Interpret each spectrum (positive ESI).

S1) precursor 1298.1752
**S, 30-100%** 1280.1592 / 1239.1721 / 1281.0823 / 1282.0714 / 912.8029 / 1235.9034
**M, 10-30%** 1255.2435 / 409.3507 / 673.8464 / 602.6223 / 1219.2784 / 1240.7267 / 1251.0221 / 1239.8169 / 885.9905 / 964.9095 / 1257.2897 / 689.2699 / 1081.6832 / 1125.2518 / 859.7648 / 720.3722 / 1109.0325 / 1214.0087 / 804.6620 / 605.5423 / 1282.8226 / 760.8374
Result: Tentative composition C90H153O4+. This ion alone may not settle the call. RT 1777 s.

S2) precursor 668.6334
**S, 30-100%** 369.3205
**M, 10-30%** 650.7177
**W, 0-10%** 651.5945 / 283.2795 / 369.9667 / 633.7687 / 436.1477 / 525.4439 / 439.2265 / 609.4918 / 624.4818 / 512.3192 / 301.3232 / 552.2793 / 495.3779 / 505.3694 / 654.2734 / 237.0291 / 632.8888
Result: Tentative composition C45H82NO2+. A better scan would help confirm this. Much of the strong signal is not assigned to this ion. RT 1770 s.

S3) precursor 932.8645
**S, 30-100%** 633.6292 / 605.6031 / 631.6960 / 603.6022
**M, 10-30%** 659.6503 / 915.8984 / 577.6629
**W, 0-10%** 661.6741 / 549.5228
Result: The ion is C59H114NO6+. A better scan would help confirm this. RT 1775 s.

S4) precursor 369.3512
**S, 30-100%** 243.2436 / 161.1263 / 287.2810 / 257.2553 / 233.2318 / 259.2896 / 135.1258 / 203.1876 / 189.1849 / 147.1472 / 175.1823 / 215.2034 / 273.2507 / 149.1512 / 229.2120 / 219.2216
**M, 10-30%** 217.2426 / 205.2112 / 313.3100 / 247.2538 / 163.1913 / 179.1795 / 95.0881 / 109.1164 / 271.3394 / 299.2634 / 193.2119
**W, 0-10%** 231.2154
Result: Tentative composition C27H45+. A better scan would help confirm this. Much of the strong signal is not assigned to this ion. RT 1770 s.

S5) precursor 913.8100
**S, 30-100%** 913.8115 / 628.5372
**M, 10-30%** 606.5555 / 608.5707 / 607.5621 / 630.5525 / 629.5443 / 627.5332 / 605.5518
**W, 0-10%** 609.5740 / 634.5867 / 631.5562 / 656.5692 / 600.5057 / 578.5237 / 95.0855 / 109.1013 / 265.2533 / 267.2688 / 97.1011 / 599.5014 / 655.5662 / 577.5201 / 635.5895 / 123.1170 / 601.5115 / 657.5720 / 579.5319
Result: Tentative composition C57H108NaO6+. The selected precursor is its M+2 isotope peak. RT 1777 s.

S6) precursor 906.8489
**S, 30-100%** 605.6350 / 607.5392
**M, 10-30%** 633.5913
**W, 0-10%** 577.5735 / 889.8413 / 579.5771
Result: Tentative composition C57H112NO6+. A better scan would help confirm this. RT 1774 s.

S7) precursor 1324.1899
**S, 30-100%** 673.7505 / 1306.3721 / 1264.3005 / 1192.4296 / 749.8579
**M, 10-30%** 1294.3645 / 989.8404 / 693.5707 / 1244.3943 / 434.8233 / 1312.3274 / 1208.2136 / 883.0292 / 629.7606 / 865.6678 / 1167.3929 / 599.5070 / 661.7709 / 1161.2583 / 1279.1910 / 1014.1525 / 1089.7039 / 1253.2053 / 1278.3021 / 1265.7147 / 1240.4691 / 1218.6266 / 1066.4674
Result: Tentative composition C90H156NaO4+. This ion alone may not settle the call. RT 1774 s.

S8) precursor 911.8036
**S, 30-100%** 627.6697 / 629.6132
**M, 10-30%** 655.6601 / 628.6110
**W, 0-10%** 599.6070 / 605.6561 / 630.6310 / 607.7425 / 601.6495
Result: The ion is C57H108NaO6+. A better scan would help confirm this. RT 1775 s.

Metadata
Mass spectrometer: LTQ Velos ETD
Run type: pooled QC
Method: LC-MS/MS lipidomics, positive mode
Dataset: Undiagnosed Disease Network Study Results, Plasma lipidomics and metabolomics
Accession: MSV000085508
